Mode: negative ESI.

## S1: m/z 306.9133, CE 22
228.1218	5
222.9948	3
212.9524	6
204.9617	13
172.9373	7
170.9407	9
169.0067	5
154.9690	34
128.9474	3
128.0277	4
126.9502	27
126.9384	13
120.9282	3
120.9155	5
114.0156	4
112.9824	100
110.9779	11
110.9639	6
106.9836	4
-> Reads as inorganic or metal-containing ion. (p = 0.80). Retention 72 s.

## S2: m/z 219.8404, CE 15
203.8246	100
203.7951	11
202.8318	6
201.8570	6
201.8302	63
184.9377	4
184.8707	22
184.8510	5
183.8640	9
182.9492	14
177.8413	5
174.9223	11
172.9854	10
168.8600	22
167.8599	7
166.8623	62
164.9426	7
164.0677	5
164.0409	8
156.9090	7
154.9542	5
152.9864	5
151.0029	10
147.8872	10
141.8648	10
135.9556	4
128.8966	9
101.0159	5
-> Reads as inorganic or metal-containing ion. (p = 0.80). Retention 90 s.

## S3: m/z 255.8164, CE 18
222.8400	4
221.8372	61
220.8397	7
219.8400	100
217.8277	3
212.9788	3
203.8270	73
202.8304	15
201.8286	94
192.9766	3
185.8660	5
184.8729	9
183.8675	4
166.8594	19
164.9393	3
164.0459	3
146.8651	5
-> Reads as inorganic or metal-containing ion. (p = 0.80). Retention 114 s.

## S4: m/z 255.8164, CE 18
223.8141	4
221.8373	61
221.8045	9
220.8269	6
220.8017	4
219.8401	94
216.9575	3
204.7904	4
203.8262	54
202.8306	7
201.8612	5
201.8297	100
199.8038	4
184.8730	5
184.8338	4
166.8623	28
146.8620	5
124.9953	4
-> Reads as inorganic or metal-containing ion. (p = 0.80). Retention 341 s.

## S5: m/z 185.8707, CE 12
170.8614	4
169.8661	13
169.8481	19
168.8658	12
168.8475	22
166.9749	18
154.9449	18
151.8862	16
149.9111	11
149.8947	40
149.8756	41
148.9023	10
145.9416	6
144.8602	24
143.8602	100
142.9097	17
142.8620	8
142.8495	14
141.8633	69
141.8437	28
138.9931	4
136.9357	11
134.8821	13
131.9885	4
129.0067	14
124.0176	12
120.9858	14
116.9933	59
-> Neutral losses: HCl to 149.8947, C2H2O to 143.8602. No confident formula. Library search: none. Retention 381 s.

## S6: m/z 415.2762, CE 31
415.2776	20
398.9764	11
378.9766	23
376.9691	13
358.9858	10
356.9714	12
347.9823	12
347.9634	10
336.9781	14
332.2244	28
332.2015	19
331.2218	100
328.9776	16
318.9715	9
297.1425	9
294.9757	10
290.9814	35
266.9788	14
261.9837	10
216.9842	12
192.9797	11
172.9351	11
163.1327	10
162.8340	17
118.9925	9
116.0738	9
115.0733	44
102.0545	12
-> No confident formula. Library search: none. Retention 469 s.

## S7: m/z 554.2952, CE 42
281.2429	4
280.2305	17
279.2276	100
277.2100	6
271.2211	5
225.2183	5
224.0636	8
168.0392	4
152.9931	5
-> Ion formula probably C26H50ClNO7P-. A better scan would help confirm this. Some main peaks are unassigned, so the spectrum may be mixed. Retention 493 s.

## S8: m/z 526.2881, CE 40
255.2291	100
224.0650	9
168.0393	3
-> Composition C25H46NNaO7P-; not identified further. Another ion of the same compound would help confirm this. Some main peaks are unassigned, so the spectrum may be mixed. Retention 542 s.

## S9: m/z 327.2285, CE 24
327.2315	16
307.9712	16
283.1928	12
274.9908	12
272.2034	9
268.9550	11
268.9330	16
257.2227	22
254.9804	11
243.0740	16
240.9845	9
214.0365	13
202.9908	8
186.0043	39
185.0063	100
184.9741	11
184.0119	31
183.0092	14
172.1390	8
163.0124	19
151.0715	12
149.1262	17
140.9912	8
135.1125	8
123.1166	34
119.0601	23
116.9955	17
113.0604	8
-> No confident formula. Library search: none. Retention 559 s.

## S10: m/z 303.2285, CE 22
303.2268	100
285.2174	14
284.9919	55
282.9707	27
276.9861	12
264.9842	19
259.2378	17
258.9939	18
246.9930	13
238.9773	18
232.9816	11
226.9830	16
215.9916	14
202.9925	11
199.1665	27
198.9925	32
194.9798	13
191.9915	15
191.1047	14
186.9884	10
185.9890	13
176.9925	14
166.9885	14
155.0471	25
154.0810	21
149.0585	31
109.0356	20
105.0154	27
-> Neutral losses: H2O to 285.2174, CO2 to 259.2378. No confident formula. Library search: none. Retention 562 s.

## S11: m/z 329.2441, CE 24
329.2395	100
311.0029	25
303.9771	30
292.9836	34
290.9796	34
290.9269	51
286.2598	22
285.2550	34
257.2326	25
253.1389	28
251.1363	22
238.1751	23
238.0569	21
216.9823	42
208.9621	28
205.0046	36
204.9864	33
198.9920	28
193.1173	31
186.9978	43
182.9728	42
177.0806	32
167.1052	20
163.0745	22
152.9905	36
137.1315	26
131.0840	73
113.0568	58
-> Neutral losses: CO2 to 285.2550. No confident formula. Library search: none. Retention 576 s.

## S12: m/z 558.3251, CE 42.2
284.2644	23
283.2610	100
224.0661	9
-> Formula candidates: C28H48NO10- 0.55. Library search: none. Retention 578 s.

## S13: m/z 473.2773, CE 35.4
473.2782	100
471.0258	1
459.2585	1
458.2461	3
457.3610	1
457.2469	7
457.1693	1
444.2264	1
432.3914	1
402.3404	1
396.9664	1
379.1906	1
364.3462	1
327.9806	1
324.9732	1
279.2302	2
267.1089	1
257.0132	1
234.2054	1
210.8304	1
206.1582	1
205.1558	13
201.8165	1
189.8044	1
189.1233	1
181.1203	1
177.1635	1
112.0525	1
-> Composition C28H42O4P-; not identified further. A better scan would help confirm this. Retention 631 s.

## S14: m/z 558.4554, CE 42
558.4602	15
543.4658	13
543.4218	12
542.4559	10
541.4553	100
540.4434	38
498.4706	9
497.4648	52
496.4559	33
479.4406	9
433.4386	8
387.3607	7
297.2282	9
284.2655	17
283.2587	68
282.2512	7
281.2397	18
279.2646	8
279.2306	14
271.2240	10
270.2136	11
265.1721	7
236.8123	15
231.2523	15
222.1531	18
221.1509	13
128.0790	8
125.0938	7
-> Neutral losses: H2O to 540.4434. No confident formula. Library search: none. Retention 635 s.

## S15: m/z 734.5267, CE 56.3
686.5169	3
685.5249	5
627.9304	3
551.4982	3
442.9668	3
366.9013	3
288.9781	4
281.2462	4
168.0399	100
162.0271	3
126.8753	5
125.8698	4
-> Ion formula probably C39H77NO9P-. A better scan would help confirm this. Retention 635 s.

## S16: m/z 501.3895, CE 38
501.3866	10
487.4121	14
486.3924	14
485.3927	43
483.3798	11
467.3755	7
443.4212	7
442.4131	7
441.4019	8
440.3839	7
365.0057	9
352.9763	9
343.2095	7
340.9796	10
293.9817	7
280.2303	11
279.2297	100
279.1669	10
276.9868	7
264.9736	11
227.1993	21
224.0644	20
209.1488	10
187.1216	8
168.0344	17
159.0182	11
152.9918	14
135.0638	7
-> Neutral losses: H2O to 483.3798. Formula candidates: C27H53N2O6- 0.14. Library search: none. Retention 638 s.

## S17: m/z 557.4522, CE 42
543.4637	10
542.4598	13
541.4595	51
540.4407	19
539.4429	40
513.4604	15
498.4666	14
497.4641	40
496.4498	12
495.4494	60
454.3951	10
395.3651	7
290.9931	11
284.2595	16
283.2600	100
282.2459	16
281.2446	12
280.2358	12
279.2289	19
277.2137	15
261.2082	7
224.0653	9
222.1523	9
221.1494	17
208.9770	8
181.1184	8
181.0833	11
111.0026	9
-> Neutral losses: H2O to 539.4429, CO2 to 513.4604. No confident formula. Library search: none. Retention 644 s.

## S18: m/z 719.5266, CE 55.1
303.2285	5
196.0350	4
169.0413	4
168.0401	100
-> Ion formula probably C38H76N2O8P-. Another ion of the same compound would help confirm this. Retention 647 s.

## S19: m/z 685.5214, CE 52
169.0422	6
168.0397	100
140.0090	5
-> Ion formula probably C38H74N2O6P-. A better scan would help confirm this. Retention 648 s.

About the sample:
Source: Homo sapiens
Mass spectrometer: Agilent 6550 QTOF
Clinical group: unexplained infertility
Method: RPLC negative mode
Material: follicular fluid
This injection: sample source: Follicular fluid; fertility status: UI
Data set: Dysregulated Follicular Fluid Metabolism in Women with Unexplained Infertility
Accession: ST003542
